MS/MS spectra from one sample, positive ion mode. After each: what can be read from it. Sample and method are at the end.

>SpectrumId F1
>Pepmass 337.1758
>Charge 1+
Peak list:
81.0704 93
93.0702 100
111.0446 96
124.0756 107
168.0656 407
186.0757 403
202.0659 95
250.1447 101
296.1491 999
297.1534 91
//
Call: Ion formula probably C17H25N2O5+. This ion alone may not settle the call. Elutes at 3.3 min.
Annotated peaks: 296.1491: C15H22NO5+ | 250.1447: C14H20NO3+ | 186.0757: C8H12NO4+ | 168.0656: C8H10NO3+ | 124.0756: C7H10NO+ | 111.0446: C6H7O2+ | 93.0702: C7H9+ | 81.0704: C6H9+

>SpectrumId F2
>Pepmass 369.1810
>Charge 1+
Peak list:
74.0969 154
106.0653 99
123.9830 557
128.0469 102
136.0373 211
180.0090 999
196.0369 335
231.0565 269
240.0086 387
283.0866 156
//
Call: C21H25N2O4+; most likely C21H24N2O4 as [M+H]+. No structure assigned. Some main peaks are unassigned, so the spectrum may be mixed. Elutes at 2.4 min.

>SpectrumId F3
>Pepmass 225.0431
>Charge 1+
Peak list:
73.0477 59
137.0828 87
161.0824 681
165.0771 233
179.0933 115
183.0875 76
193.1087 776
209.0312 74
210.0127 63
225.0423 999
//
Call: Fragments with one fitting formula: 161.0824 C8H9N4+, 137.0828 C6H9N4+. Formula: undetermined. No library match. Elutes at 14.1 min.

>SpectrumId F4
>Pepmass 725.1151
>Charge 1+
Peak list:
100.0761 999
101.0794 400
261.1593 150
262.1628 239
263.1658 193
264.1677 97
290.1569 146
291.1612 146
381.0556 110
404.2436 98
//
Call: Fragments with one fitting formula: 100.0761 C5H10NO+. Formula: undetermined. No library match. Elutes at 7.7 min.

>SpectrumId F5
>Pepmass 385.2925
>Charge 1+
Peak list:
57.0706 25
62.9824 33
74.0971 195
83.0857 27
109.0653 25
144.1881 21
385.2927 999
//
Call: Fragments with one fitting formula: 109.0653 C7H9O+, 83.0857 C6H11+. Formula: undetermined. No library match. Elutes at 10.8 min.

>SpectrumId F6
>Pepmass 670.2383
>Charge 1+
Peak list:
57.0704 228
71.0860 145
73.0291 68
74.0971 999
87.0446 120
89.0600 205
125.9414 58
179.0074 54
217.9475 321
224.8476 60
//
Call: Fragments with one fitting formula: 89.0600 C4H9O2+, 87.0446 C4H7O2+, 71.0860 C5H11+, 57.0704 C4H9+. Commonly read as 89.0600 (polyethylene glycol unit), though other structures fit. Formula: undetermined. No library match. Elutes at 11.1 min.

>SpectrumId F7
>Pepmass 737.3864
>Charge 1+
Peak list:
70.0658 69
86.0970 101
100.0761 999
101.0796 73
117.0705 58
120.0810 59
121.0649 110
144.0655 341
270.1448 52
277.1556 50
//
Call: Fragments with one fitting formula: 144.0655 C6H10NO3+, 121.0649 C8H9O+, 120.0810 C8H10N+, 117.0705 C9H9+, 100.0761 C5H10NO+, 86.0970 C5H12N+. Formula: undetermined. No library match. Elutes at 7.9 min.

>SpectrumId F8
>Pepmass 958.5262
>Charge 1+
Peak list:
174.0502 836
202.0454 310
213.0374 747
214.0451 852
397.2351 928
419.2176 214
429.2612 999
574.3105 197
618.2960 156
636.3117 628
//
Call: Formula: undetermined. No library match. Elutes at 10.4 min.

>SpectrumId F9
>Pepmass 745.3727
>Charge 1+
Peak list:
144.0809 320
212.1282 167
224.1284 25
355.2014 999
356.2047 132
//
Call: Fragments with one fitting formula: 144.0809 C10H10N+. Ranked ion formulas (unconfirmed): C43H57N2O5S2+ (95% of fragment height). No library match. Elutes at 3.6 min.

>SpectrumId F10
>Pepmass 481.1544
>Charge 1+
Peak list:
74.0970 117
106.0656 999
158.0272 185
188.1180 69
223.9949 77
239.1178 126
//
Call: [M+H]+ of C24H24N4O5S; probably CC1=C(C(=O)O)N2C(=O)C(NC(=O)C(NC(=O)C(N)c3ccccc3)c3ccccc3)C2SC1 or a near isomer. Elutes at 3.7 min.
Annotated peaks: 188.1180: C11H14N3+ | 158.0272: C6H8NO2S+ | 106.0656: C7H8N+ | 74.0970: C4H12N+
Chance of each structure for C24H24N4O5S [M+H]+: CC1=C(C(=O)O)N2C(=O)C(NC(=O)C(NC(=O)C(N)c3ccccc3)c3ccccc3)C2SC1: 74% | none of these: 26%

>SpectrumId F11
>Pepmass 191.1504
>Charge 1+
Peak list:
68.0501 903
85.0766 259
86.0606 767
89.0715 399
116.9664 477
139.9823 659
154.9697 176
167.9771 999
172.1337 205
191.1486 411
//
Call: Composition C7H19N4O2+; not identified further. Elutes at 0.6 min.

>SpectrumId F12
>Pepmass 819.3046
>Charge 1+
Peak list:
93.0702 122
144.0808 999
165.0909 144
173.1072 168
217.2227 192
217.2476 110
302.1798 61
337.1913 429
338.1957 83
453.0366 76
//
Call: Fragments with one fitting formula: 173.1072 C11H13N2+, 144.0808 C10H10N+, 93.0702 C7H9+. Formula: undetermined. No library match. Elutes at 4.6 min.

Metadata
Instrument: Q Exactive HF
Preparation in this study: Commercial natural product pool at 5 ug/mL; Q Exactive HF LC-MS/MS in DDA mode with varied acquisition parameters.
Material: commercial natural products pool
Method: DDA, isolation window setting 2
Dose: 5 ug/mL
Dataset: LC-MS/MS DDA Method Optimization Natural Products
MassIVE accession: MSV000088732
